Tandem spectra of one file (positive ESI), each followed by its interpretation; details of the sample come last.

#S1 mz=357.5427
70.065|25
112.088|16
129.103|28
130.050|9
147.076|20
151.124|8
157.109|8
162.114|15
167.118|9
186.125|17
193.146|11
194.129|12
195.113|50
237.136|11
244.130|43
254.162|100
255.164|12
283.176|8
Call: Fragments with one fitting formula: 151.124 C9H15N2+, 147.076 C5H11N2O3+, 130.050 C5H8NO3+, 129.103 C6H13N2O+, 70.065 C4H8N+. Elutes at 2.0 min.

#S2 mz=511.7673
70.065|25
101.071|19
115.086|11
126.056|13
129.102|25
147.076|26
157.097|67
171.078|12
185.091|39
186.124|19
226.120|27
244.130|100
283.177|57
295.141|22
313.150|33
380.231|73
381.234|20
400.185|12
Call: Fragments with one fitting formula: 157.097 C7H13N2O2+, 147.076 C5H11N2O3+, 126.056 C6H8NO2+, 115.086 C5H11N2O+, 101.071 C4H9N2O+, 70.065 C4H8N+. Elutes at 1.9 min.

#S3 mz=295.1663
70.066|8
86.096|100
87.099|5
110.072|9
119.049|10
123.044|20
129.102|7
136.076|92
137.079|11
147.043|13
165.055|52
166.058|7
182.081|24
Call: [M+H]+ of C15H22N2O4; a weak lead is H-Leu-Tyr-OH, CC(C)CC(N)C(=O)NC(Cc1ccc(O)cc1)C(=O)O or something close to it. Estimated probability 0.57. Elutes at 2.0 min.
Annotated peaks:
70.066 = C4H8N+
86.096 = C5H12N+
119.049 = C8H7O+
123.044 = C7H7O2+
129.102 = C6H13N2O+
136.076 = C8H10NO+
147.043 = C9H7O2+
165.055 = C9H9O3+
182.081 = C9H12NO3+
Chance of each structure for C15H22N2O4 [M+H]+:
H-Leu-Tyr-OH, CC(C)CC(N)C(=O)NC(Cc1ccc(O)cc1)C(=O)O, p=0.57
Ile-Tyr, CCC(C)C(N)C(=O)NC(Cc1ccc(O)cc1)C(=O)O, p=0.09
not listed, p=0.34

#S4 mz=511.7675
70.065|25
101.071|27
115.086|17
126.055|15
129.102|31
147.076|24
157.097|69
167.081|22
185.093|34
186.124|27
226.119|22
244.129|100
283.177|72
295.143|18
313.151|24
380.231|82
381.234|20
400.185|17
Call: Fragments with one fitting formula: 147.076 C5H11N2O3+, 126.055 C6H8NO2+, 115.086 C5H11N2O+, 101.071 C4H9N2O+, 70.065 C4H8N+. Elutes at 1.8 min.

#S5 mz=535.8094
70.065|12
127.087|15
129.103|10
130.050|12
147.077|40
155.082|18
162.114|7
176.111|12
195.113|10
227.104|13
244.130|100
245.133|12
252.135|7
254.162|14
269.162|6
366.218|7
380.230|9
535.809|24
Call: Fragments with one fitting formula: 155.082 C7H11N2O2+, 147.077 C5H11N2O3+, 130.050 C5H8NO3+, 129.103 C6H13N2O+, 127.087 C6H11N2O+, 70.065 C4H8N+. Elutes at 2.0 min.

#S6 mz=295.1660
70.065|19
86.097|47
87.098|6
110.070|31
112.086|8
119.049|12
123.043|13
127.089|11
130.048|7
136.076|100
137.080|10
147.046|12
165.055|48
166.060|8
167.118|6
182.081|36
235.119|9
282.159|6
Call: [M+H]+ of C15H22N2O4; a weak lead is H-Leu-Tyr-OH, CC(C)CC(N)C(=O)NC(Cc1ccc(O)cc1)C(=O)O or something close to it. Class: Carboxylic acids and derivatives. Estimated probability 0.55. Elutes at 2.0 min.
Annotated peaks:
70.065 = C4H8N+
86.097 = C5H12N+
119.049 = C8H7O+
136.076 = C8H10NO+
165.055 = C9H9O3+
167.118 = C9H15N2O+
182.081 = C9H12NO3+
Chance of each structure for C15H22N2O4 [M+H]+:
H-Leu-Tyr-OH, CC(C)CC(N)C(=O)NC(Cc1ccc(O)cc1)C(=O)O, p=0.55
Ile-Tyr, CCC(C)C(N)C(=O)NC(Cc1ccc(O)cc1)C(=O)O, p=0.09
not listed, p=0.36

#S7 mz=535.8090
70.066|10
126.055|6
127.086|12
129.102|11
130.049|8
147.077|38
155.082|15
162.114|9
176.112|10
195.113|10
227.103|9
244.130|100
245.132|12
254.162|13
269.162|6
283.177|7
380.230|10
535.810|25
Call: Fragments with one fitting formula: 155.082 C7H11N2O2+, 147.077 C5H11N2O3+, 130.049 C5H8NO3+, 126.055 C6H8NO2+, 70.066 C4H8N+. Elutes at 2.0 min.

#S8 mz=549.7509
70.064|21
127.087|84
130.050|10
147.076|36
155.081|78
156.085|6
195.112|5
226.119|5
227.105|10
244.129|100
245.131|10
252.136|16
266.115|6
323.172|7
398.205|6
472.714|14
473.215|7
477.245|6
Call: Fragments with one fitting formula: 147.076 C5H11N2O3+, 130.050 C5H8NO3+, 127.087 C6H11N2O+. Elutes at 1.7 min.

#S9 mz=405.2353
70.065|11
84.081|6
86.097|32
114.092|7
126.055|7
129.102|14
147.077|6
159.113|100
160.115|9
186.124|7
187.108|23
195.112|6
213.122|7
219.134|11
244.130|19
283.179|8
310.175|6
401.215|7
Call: Best ion formula, uncertain: C17H33N4O7+. Estimated probability 0.66. Elutes at 1.9 min.
Annotated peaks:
70.065 = C4H8N+
84.081 = C5H10N+
86.097 = C5H12N+
114.092 = C6H12NO+
126.055 = C6H8NO2+
129.102 = C6H13N2O+
147.077 = C5H11N2O3+
159.113 = C7H15N2O2+
186.124 = C8H16N3O2+
187.108 = C8H15N2O3+
195.112 = C10H15N2O2+
219.134 = C9H19N2O4+
244.130 = C10H18N3O4+
310.175 = C15H24N3O4+ loss of C2H9NO3

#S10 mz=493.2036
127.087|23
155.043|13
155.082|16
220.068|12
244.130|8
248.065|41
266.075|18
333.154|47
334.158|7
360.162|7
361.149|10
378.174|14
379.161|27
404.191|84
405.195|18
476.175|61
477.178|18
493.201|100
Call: Ion C19H30N6NaO8+, likely [M+Na]+ of C19H30N6O8; structure open. Class: Polypeptides. This ion alone may not settle the call. Estimated probability 0.90. Elutes at 1.9 min.
Annotated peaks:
127.087 = C6H11N2O+
155.043 = C4H8N2NaO3+
155.082 = C7H11N2O2+
220.068 = C5H10N5O5+
248.065 = C9H11N3NaO4+
266.075 = C9H13N3NaO5+
361.149 = C15H22N4NaO5+
378.174 = C15H25N5NaO5+
404.191 = C17H27N5NaO5+ loss of C2H3NO3
476.175 = C19H27N5NaO8+ loss of NH3
493.201 = C19H30N6NaO8+ precursor

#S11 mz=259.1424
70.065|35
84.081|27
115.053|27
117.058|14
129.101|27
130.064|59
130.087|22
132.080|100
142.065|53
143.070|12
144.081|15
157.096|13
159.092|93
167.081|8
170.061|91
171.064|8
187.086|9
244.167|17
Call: Fragments with one fitting formula: 144.081 C10H10N+, 142.065 C10H8N+, 132.080 C9H10N+, 130.087 C6H12NO2+, 84.081 C5H10N+, 70.065 C4H8N+. Elutes at 1.8 min.

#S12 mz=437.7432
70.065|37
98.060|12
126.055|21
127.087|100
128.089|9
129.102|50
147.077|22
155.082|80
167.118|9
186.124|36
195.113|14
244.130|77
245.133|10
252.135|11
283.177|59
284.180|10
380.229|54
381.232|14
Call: Fragments with one fitting formula: 155.082 C7H11N2O2+, 147.077 C5H11N2O3+, 127.087 C6H11N2O+, 126.055 C6H8NO2+, 70.065 C4H8N+. Elutes at 1.8 min.

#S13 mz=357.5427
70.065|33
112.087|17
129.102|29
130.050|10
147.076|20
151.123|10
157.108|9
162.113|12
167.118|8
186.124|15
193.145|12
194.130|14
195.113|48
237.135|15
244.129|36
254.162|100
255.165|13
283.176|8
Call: Fragments with one fitting formula: 157.108 C6H13N4O+, 151.123 C9H15N2+, 147.076 C5H11N2O3+, 130.050 C5H8NO3+, 129.102 C6H13N2O+, 112.087 C5H10N3+, 70.065 C4H8N+. Elutes at 2.1 min.

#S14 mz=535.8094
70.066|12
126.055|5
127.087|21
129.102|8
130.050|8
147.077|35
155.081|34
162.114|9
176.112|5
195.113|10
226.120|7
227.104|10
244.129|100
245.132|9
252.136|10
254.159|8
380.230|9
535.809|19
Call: Fragments with one fitting formula: 155.081 C7H11N2O2+, 147.077 C5H11N2O3+, 130.050 C5H8NO3+, 127.087 C6H11N2O+, 70.066 C4H8N+. Elutes at 2.0 min.

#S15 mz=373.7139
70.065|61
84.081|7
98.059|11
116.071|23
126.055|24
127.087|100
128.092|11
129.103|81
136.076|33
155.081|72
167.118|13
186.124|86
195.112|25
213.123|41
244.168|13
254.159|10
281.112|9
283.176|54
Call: Fragments with one fitting formula: 155.081 C7H11N2O2+, 136.076 C8H10NO+, 129.103 C6H13N2O+, 127.087 C6H11N2O+, 116.071 C5H10NO2+, 84.081 C5H10N+, 70.065 C4H8N+. Elutes at 2.1 min.

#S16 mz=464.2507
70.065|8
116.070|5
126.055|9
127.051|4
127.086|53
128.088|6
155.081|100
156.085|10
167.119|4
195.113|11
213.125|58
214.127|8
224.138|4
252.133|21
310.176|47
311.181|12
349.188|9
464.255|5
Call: [M+H]+ of C22H33N5O6; probably NCC(=O)N1CCCC1C(=O)N1CCCC1C(=O)N1CCCC1C(=O)N1CCCC1C(=O)O or a near isomer. Class: Polypeptides. Estimated probability 0.73. Elutes at 1.7 min.
Annotated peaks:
70.065 = C4H8N+
116.070 = C5H10NO2+
126.055 = C6H8NO2+
127.051 = C5H7N2O2+
127.086 = C6H11N2O+
155.081 = C7H11N2O2+
167.119 = C9H15N2O+
195.113 = C10H15N2O2+
213.125 = C10H17N2O3+
310.176 = C15H24N3O4+
349.188 = C17H25N4O4+
464.255 = C22H34N5O6+ precursor
Chance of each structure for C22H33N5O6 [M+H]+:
NCC(=O)N1CCCC1C(=O)N1CCCC1C(=O)N1CCCC1C(=O)N1CCCC1C(=O)O, p=0.73
not listed, p=0.27

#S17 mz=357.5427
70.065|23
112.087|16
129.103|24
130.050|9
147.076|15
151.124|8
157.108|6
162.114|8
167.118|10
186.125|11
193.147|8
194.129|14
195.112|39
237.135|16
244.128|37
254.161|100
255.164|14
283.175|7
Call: Fragments with one fitting formula: 147.076 C5H11N2O3+, 130.050 C5H8NO3+, 129.103 C6H13N2O+, 112.087 C5H10N3+, 70.065 C4H8N+. Elutes at 2.0 min.

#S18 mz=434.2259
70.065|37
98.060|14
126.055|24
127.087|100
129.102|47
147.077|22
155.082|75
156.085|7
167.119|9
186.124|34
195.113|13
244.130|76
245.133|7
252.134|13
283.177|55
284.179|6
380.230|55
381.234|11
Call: Fragments with one fitting formula: 167.119 C9H15N2O+, 155.082 C7H11N2O2+, 147.077 C5H11N2O3+, 129.102 C6H13N2O+, 127.087 C6H11N2O+, 126.055 C6H8NO2+, 70.065 C4H8N+. Elutes at 1.8 min.

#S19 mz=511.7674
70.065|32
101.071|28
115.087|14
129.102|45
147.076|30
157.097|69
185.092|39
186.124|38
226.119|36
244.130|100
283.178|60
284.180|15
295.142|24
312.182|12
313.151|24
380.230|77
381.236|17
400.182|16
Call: Fragments with one fitting formula: 147.076 C5H11N2O3+, 129.102 C6H13N2O+, 115.087 C5H11N2O+, 101.071 C4H9N2O+, 70.065 C4H8N+. Elutes at 1.9 min.

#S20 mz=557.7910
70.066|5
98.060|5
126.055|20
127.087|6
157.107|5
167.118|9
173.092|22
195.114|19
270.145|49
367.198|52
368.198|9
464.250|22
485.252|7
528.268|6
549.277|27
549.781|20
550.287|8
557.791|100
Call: Fragments with one fitting formula: 173.092 C7H13N2O3+, 127.087 C6H11N2O+, 98.060 C5H8NO+, 70.066 C4H8N+. Elutes at 2.1 min.

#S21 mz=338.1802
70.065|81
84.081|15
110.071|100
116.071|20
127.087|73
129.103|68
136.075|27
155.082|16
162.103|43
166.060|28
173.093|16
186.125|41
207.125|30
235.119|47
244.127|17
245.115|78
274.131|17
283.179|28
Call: Fragments with one fitting formula: 155.082 C7H11N2O2+, 129.103 C6H13N2O+, 127.087 C6H11N2O+, 116.071 C5H10NO2+, 110.071 C5H8N3+, 84.081 C5H10N+, 70.065 C4H8N+. Elutes at 1.7 min.

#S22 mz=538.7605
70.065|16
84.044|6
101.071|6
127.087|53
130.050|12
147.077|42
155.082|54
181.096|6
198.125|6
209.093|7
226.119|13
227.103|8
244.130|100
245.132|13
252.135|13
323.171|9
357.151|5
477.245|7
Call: Fragments with one fitting formula: 155.082 C7H11N2O2+, 147.077 C5H11N2O3+, 130.050 C5H8NO3+, 127.087 C6H11N2O+, 101.071 C4H9N2O+, 84.044 C4H6NO+, 70.065 C4H8N+. Elutes at 1.7 min.

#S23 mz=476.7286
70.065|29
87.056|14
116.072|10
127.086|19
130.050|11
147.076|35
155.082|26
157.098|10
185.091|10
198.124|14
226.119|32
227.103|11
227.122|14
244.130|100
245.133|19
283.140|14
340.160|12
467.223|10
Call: Fragments with one fitting formula: 155.082 C7H11N2O2+, 130.050 C5H8NO3+, 70.065 C4H8N+. Elutes at 1.9 min.

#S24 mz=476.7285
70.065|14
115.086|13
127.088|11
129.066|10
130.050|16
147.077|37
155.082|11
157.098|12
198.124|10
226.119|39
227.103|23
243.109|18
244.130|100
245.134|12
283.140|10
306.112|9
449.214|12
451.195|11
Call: Fragments with one fitting formula: 155.082 C7H11N2O2+, 147.077 C5H11N2O3+, 130.050 C5H8NO3+, 129.066 C5H9N2O2+, 115.086 C5H11N2O+, 70.065 C4H8N+. Elutes at 2.0 min.

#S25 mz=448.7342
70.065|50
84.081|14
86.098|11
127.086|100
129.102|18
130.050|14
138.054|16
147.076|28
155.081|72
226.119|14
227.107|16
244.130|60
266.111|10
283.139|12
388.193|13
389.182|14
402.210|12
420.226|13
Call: Fragments with one fitting formula: 130.050 C5H8NO3+, 84.081 C5H10N+, 70.065 C4H8N+. Elutes at 1.9 min.

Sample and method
Organism: Homo sapiens
MS platform: maXis
Material: saliva
Extract: methanol
Time: time point 5
Title: SEED - Saliva Metabolomics
Accession: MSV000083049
